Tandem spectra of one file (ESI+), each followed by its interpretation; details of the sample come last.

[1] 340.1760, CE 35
60.0808 17 C3H10N+
79.0542 7 C6H7+
85.0285 100 C4H5O2+
86.0319 5
105.0700 20 C8H9+
116.0707 13 C5H10NO2+
117.0701 5 C9H9+
119.0492 4 C8H7O+
123.0805 6 C8H11O+
133.0649 65 C9H9O+
134.0684 7
144.1021 10 C7H14NO2+
151.0754 14 C9H11O2+
161.0597 14 C10H9O2+
179.0704 24 C10H11O3+
263.0918 29 C14H15O5+ (loss of C3H11NO)
264.0948 4
281.1024 26 C14H17O6+ (loss of C3H9N)
340.1761 29 C17H26NO6+ precursor
Assignment: A weak lead: CAR 10:4;O2, C17H25NO6, [M+H]+. (p = 0.53). Retention time: 6.0 min.

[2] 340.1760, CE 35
60.0808 17 C3H10N+
85.0285 100 C4H5O2+
86.0318 8
91.0543 5 C7H7+
93.0699 9 C7H9+
105.0700 4 C8H9+
107.0492 5 C7H7O+
107.0856 5 C8H11+
117.0700 9 C9H9+
119.0857 4 C9H11+
133.0650 9 C9H9O+
134.0683 9
135.0805 25 C9H11O+
144.1020 7 C7H14NO2+
145.0651 6 C10H9O+
163.0756 63 C10H11O2+
181.0863 9 C10H13O3+
264.0952 7
265.1076 18 C14H17O5+ (loss of C3H9NO)
282.1055 7
Assignment: A weak lead: CAR 10:4;O2, C17H25NO6, [M+H]+. (p = 0.52). Retention time: 6.0 min.

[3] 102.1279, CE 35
58.0651 1 C3H8N+ (loss of C3H8)
61.0397 3
74.0965 2 C4H12N+ (loss of C2H4)
102.1278 100 C6H16N+ precursor
Assignment: Ion C6H16N+, likely [M+H]+ of C6H15N; structure open. Likely class: Organonitrogen compounds. (p = 0.78). Retention time: 6.0 min.
Structure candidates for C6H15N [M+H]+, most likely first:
- Triethylamine, CCN(CC)CC (0.45)
- hexylamine, CCCCCCN (0.14)
- other (0.41)

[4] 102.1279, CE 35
58.0651 1 C3H8N+ (loss of C3H8)
61.0397 3
74.0965 3 C4H12N+ (loss of C2H4)
102.1278 100 C6H16N+ precursor
Assignment: Ion C6H16N+, likely [M+H]+ of C6H15N; structure open. Likely class: Organonitrogen compounds. (p = 0.78). Retention time: 6.1 min.
Structure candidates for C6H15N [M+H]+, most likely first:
- Triethylamine, CCN(CC)CC (0.41)
- hexylamine, CCCCCCN (0.13)
- 1,3-Dimethylbutylamine, CC(C)CC(C)N (0.04)
- other (0.42)

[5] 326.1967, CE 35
60.0808 12 C3H10N+
81.0699 7 C6H9+
85.0285 28 C4H5O2+
119.0857 5 C9H11+
123.0805 100 C8H11O+
124.0838 9
137.0962 10 C9H13O+
144.1020 5 C7H14NO2+
147.0806 7 C10H11O+
165.0911 39 C10H13O2+
166.0947 5
183.1017 9 C10H15O3+
267.1233 6 C14H19O5+ (loss of C3H9N)
326.1966 38 C17H28NO5+ precursor
Assignment: A weak lead: CAR 10:3;O, C17H27NO5, [M+H]+. (p = 0.56). Retention time: 6.0 min.

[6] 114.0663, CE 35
44.0495 12 C2H6N+ (loss of C2H2N2O)
69.0699 1
70.0652 1
86.0713 6 C3H8N3+ (loss of CO)
114.0662 100 C4H8N3O+ precursor
Assignment: Ion C4H8N3O+, likely [M+H]+ of C4H7N3O; structure open. (p = 0.88). Retention time: 6.1 min.
Structure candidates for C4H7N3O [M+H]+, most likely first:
- Creatinine, Cn1cc(O)nc1N (0.21)
- other (0.79)

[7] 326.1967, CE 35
60.0808 12 C3H10N+
81.0700 7 C6H9+
85.0285 29 C4H5O2+
119.0858 5 C9H11+
123.0806 100 C8H11O+
124.0838 10
137.0963 13 C9H13O+
144.1020 6 C7H14NO2+
147.0806 9 C10H11O+
165.0912 39 C10H13O2+
166.0943 5
183.1017 11 C10H15O3+
267.1231 7 C14H19O5+ (loss of C3H9N)
326.1967 42 C17H28NO5+ precursor
Assignment: A weak lead: CAR 10:3;O, C17H27NO5, [M+H]+. (p = 0.56). Retention time: 6.1 min.

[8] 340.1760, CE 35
60.0808 14 C3H10N+
79.0543 5 C6H7+
85.0285 100 C4H5O2+
105.0700 17 C8H9+
116.0708 4 C5H10NO2+
123.0801 5 C8H11O+
133.0649 56 C9H9O+
134.0682 5
144.1021 6 C7H14NO2+
151.0754 12 C9H11O2+
161.0599 15 C10H9O2+
179.0704 18 C10H11O3+
263.0919 28 C14H15O5+ (loss of C3H11NO)
264.0950 5
281.1024 25 C14H17O6+ (loss of C3H9N)
340.1758 30 C17H26NO6+ precursor
Assignment: A weak lead: CAR 10:4;O2, C17H25NO6, [M+H]+. (p = 0.53). Retention time: 6.0 min.

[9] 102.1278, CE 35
58.0652 1 C3H8N+ (loss of C3H8)
61.0397 3
74.0965 3 C4H12N+ (loss of C2H4)
102.1278 100 C6H16N+ precursor
Assignment: Ion C6H16N+, likely [M+H]+ of C6H15N; structure open. Likely class: Organonitrogen compounds. (p = 0.82). Retention time: 6.0 min.
Structure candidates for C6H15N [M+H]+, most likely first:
- Triethylamine, CCN(CC)CC (0.41)
- hexylamine, CCCCCCN (0.14)
- other (0.45)

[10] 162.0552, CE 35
58.0651 5
118.0652 100 C8H8N+ (loss of CO2)
119.0686 8
144.0446 19 C9H6NO+ (loss of H2O)
145.0320 5
162.0551 54 C9H8NO2+ precursor
Assignment: Likely Indole-3-carboxylic acid, O=C(O)c1c[nH]c2ccccc12 or a close isomer (C9H7NO2, [M+H]+). Likely class: Indoles and derivatives. (p = 0.75). Retention time: 6.0 min.

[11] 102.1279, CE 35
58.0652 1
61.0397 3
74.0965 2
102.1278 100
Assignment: Ion C6H16N+, likely [M+H]+ of C6H15N; structure open. Retention time: 6.0 min.

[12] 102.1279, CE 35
58.0651 1 C3H8N+ (loss of C3H8)
61.0397 3
74.0965 3 C4H12N+ (loss of C2H4)
102.1278 100 C6H16N+ precursor
Assignment: Ion C6H16N+, likely [M+H]+ of C6H15N; structure open. Likely class: Organonitrogen compounds. (p = 0.78). Retention time: 6.1 min.
Structure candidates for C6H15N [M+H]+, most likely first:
- Triethylamine, CCN(CC)CC (0.41)
- hexylamine, CCCCCCN (0.13)
- other (0.46)

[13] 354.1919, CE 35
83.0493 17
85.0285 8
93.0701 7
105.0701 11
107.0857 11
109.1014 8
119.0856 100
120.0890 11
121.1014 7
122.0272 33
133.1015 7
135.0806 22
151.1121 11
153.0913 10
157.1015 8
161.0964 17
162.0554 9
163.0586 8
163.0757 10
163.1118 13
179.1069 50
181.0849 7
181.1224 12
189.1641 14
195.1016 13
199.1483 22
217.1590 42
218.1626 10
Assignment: Precursor loses C8H13NO5 to 151.1121. Fragments with one fitting formula: 163.1118 C11H15O+, 157.1015 C12H13+, 153.0913 C9H13O2+, 151.1121 C10H15O+, 135.0806 C9H11O+, 133.1015 C10H13+, 121.1014 C9H13+, 119.0856 C9H11+, 109.1014 C8H13+, 107.0857 C8H11+, 105.0701 C8H9+, 93.0701 C7H9+, 85.0285 C4H5O2+, 83.0493 C5H7O+. Formula: undetermined. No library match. Retention time: 6.0 min.

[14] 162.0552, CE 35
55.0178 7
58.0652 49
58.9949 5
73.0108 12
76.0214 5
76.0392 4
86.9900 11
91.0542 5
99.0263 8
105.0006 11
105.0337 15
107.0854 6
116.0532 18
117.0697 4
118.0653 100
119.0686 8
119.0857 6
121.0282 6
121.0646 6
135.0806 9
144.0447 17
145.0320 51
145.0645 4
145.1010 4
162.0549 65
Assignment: Ion C9H8NO2+, likely [M+H]+ of C9H7NO2; structure open. Retention time: 6.1 min.

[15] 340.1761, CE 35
60.0808 15 C3H10N+
79.0542 6 C6H7+
85.0285 100 C4H5O2+
86.0319 5
105.0699 21 C8H9+
116.0707 14 C5H10NO2+
117.0701 6 C9H9+
133.0649 71 C9H9O+
134.0683 6
144.1021 7 C7H14NO2+
151.0755 14 C9H11O2+
161.0599 16 C10H9O2+
179.0706 20 C10H11O3+
197.1289 5
263.0917 24 C14H15O5+ (loss of C3H11NO)
281.1022 34 C14H17O6+ (loss of C3H9N)
282.1053 5
340.1757 30 C17H26NO6+ precursor
Assignment: A weak lead: CAR 10:4;O2, C17H25NO6, [M+H]+. (p = 0.52). Retention time: 6.1 min.

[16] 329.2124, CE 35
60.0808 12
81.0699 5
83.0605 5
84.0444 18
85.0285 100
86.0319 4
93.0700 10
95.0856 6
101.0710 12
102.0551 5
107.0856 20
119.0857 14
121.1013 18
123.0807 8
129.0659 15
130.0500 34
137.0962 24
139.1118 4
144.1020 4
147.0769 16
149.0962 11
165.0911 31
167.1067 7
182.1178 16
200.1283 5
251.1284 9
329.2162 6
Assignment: Fragments with one fitting formula: 167.1067 C10H15O2+, 165.0911 C10H13O2+, 149.0962 C10H13O+, 137.0962 C9H13O+, 129.0659 C5H9N2O2+, 123.0807 C8H11O+, 121.1013 C9H13+, 119.0857 C9H11+, 107.0856 C8H11+, 102.0551 C4H8NO2+, 101.0710 C4H9N2O+, 95.0856 C7H11+, 93.0700 C7H9+, 85.0285 C4H5O2+, 84.0444 C4H6NO+, 60.0808 C3H10N+. Formula: undetermined. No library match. Retention time: 6.0 min.

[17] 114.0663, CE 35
44.0495 12 C2H6N+ (loss of C2H2N2O)
70.0651 1
86.0713 7 C3H8N3+ (loss of CO)
114.0662 100 C4H8N3O+ precursor
Assignment: Ion C4H8N3O+, likely [M+H]+ of C4H7N3O; structure open. (p = 0.84). Retention time: 6.1 min.
Structure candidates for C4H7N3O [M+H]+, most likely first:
- Creatinine, CN1CC(=O)NC1=N (0.36)
- other (0.64)

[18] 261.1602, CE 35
60.0808 28 C3H10N+ protonated trimethylamine
85.0285 14 C4H5O2+
86.0318 6
137.0963 5 C9H13O+
160.0759 51 C10H10NO+
161.0794 6
202.0865 100 C12H12NO2+ (loss of C3H9N)
202.1144 4
203.0900 15
Assignment: [M]+ of C15H21N2O2, probably COC(=O)C(Cc1c[nH]c2ccccc12)[N+](C)(C)C. Likely class: Carboxylic acids and derivatives. (p = 0.71). Retention time: 6.1 min.
Structure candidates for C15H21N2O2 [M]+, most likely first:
- COC(=O)C(Cc1c[nH]c2ccccc12)[N+](C)(C)C (0.71)
- other (0.29)

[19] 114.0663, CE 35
44.0495 12 C2H6N+ (loss of C2H2N2O)
45.0529 1
70.0652 1
86.0713 6 C3H8N3+ (loss of CO)
114.0662 100 C4H8N3O+ precursor
Assignment: Ion C4H8N3O+, likely [M+H]+ of C4H7N3O; structure open. (p = 0.89). Retention time: 6.0 min.
Structure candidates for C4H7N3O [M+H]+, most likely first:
- Creatinine, Cn1cc(O)nc1N (0.14)
- other (0.86)

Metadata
Instrument: Thermo Orbitrap Exploris 480
Run type: pooled QC
This injection: sample source: Solvent Mixture; chromatography: Reversed phase; ACQUITY UPLC HSS C18 (100 x 2.1mm,1.8um); material: Urine
Study: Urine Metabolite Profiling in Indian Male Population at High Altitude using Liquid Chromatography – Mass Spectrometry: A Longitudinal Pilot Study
